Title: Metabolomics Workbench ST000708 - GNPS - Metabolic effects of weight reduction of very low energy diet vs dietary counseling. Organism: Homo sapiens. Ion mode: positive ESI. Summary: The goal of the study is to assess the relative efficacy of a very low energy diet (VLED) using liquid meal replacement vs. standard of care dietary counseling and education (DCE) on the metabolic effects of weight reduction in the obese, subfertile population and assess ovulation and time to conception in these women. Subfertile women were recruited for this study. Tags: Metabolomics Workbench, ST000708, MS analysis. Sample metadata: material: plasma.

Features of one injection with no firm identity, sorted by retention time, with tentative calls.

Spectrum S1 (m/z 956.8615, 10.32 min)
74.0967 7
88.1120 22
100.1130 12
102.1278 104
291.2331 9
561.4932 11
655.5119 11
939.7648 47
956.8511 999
Ion formula probably C61H114NO6+. A better scan would help confirm this. (p = 0.70).
Peak assignments: 956.8511 = C61H114NO6+ precursor | 291.2331 = C19H31O2+

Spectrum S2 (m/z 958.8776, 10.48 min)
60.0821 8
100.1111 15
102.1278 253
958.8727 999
Ion formula probably C61H116NO6+. A better scan would help confirm this. (p = 0.81)

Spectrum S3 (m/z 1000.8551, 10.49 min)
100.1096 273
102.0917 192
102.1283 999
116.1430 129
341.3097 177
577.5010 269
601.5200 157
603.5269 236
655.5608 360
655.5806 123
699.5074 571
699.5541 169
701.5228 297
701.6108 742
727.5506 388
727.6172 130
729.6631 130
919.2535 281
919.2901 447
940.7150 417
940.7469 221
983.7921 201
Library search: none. No confident formula. Small ions: 116.1430 C7H18N+, 102.1283 C6H16N+, 102.0917 C5H12NO+.

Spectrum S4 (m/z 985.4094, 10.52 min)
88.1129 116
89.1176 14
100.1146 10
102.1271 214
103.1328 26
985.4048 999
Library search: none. No confident formula. Small ions: 102.1271 C6H16N+, 88.1129 C5H14N+.

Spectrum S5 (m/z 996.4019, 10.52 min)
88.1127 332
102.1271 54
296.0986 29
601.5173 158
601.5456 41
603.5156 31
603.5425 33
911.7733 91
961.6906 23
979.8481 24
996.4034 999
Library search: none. No confident formula. Small ions: 102.1271 C6H16N+, 88.1127 C5H14N+.

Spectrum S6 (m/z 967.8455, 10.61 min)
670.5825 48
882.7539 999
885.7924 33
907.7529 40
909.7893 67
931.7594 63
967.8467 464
Ion formula probably C61H111N2O6+. Another ion of the same compound would help confirm this. (p = 0.62).
Peak assignments: 967.8467 = C61H111N2O6+ precursor | 909.7893 = C59H105O6+ (loss of C2H6N2) | 882.7539 = C56H100NO6+ (loss of C5H11N)

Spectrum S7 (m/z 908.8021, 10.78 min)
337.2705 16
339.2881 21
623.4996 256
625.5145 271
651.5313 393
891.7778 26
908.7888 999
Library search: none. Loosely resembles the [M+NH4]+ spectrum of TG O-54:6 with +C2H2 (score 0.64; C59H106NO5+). No confident formula.

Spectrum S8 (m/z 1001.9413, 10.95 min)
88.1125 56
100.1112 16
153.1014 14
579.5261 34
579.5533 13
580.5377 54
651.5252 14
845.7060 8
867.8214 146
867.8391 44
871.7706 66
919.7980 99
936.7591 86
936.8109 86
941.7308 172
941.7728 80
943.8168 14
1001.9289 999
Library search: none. No confident formula. Small ions: 100.1112 C6H14N+, 88.1125 C5H14N+.

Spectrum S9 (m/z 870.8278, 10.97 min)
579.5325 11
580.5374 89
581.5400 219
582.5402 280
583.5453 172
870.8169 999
Ion formula probably C57H108NO4+. Another ion of the same compound would help confirm this. (p = 0.59).
Peak assignments: 870.8169 = C57H108NO4+ precursor | 583.5453 = C40H71O2+ | 582.5402 = C36H72NO4+ | 579.5325 = C37H71O4+

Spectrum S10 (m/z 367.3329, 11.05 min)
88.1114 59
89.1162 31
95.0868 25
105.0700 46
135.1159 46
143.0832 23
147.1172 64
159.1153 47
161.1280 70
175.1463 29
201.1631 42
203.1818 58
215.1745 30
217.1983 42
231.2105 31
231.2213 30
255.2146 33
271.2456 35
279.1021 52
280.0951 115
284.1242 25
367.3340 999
Ion formula probably C27H43+. A better scan would help confirm this.

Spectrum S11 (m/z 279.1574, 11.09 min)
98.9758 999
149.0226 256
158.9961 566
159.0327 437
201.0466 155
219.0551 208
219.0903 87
Probably not a sample metabolite as such: calcium adduct ion, CaC10H27N2O4+. (p = 0.73)

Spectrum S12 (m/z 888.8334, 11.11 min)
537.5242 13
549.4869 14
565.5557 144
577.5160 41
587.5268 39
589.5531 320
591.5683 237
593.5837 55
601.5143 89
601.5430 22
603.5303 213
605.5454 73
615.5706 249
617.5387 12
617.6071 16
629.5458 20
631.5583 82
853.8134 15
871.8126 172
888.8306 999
Ion formula probably C57H110NO5+.
Peak assignments: 888.8306 = C57H110NO5+ precursor | 871.8126 = C57H107O5+ (loss of NH3) | 615.5706 = C41H75O3+ | 605.5454 = C39H73O4+ | 603.5303 = C39H71O4+ | 593.5837 = C39H77O3+ | 591.5683 = C39H75O3+ | 589.5531 = C39H73O3+ | 587.5268 = C38H69NO3+• | 577.5160 = C37H69O4+ | 565.5557 = C37H73O3+ | 549.4869 = C35H65O4+ | 537.5242 = C35H69O3+

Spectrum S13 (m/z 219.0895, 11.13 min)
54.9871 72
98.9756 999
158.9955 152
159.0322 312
Likely metal adduct ion. (p = 0.71)

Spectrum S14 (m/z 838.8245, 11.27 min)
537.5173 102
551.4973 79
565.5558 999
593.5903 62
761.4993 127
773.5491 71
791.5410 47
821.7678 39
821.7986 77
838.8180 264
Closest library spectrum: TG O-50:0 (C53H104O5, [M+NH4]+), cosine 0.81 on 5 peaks; too weak to name it. No confident formula.

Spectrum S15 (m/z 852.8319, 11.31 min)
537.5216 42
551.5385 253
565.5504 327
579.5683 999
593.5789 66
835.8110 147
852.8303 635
Ion C54H110NO5+, likely [M+NH4]+ of C54H106O5; structure open. (p = 0.81).
Peak assignments: 852.8303 = C54H110NO5+ precursor | 835.8110 = C54H107O5+ (loss of NH3) | 579.5683 = C38H75O3+ | 565.5504 = C37H73O3+ | 551.5385 = C36H71O3+ | 537.5216 = C35H69O3+

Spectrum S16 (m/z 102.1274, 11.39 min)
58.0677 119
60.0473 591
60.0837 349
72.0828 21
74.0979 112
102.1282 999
Ion formula probably C6H16N+. Some main peaks are unassigned, so the spectrum may be mixed.

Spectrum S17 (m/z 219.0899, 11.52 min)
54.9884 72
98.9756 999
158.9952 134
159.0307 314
Likely metal adduct ion. (p = 0.71)

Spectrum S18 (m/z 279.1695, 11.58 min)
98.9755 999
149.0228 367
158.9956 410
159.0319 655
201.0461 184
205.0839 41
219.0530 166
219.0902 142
Ion formula probably C15H23N2O3+. This spectrum alone may not be enough to confirm it. Some main peaks are unassigned, so the spectrum may be mixed.

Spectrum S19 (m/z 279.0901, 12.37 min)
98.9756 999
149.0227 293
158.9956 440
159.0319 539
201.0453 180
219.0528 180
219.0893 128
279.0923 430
Likely metal adduct ion. (p = 0.56)

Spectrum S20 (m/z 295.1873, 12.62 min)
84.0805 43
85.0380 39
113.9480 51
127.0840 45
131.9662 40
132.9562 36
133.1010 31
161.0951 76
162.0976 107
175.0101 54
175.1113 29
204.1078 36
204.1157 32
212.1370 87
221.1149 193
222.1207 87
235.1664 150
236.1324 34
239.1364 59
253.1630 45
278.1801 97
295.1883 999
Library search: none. No confident formula. Losses from the precursor: C2H4O2 to 235.1664. Small ions: 84.0805 C5H10N+. Commonly read as 84.0805 (lysine or pipecolate immonium), though other structures fit.

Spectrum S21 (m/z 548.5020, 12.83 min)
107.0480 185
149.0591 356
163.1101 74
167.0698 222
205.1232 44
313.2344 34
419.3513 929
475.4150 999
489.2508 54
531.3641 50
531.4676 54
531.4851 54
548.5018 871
[M+NH4]+ of C35H62O3; probably Irganox 1076, CCCCCCCCCCCCCCCCCCOC(=O)CCc1cc(C(C)(C)C)c(O)c(C(C)(C)C)c1 or a near isomer. (p = 0.87).
Peak assignments: 548.5018 = C35H66NO3+ precursor | 475.4150 = C31H55O3+ (loss of C4H11N) | 419.3513 = C27H47O3+ | 205.1232 = C13H17O2+ | 167.0698 = C9H11O3+ | 163.1101 = C11H15O+ | 149.0591 = C9H9O2+ | 107.0480 = C7H7O+
Ranked candidates for C35H62O3 [M+NH4]+: Irganox 1076, CCCCCCCCCCCCCCCCCCOC(=O)CCc1cc(C(C)(C)C)c(O)c(C(C)(C)C)c1: 0.39 | octadecyl 3-(2,3-ditert-butyl-4-hydroxyphenyl)propanoate, CCCCCCCCCCCCCCCCCCOC(=O)CCc1ccc(O)c(C(C)(C)C)c1C(C)(C)C: 0.03 | not listed: 0.58

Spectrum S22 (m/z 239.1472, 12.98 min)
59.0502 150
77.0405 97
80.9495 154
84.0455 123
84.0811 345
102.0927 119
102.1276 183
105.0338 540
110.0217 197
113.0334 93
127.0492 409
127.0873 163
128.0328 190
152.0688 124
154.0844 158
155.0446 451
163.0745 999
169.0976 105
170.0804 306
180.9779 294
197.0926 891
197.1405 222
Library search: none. No confident formula. Small ions: 127.0873 C6H11N2O+, 113.0334 C4H5N2O2+, 102.1276 C6H16N+, 84.0811 C5H10N+, 59.0502 C3H7O+. Commonly read as 84.0811 (lysine or pipecolate immonium), though other structures fit.
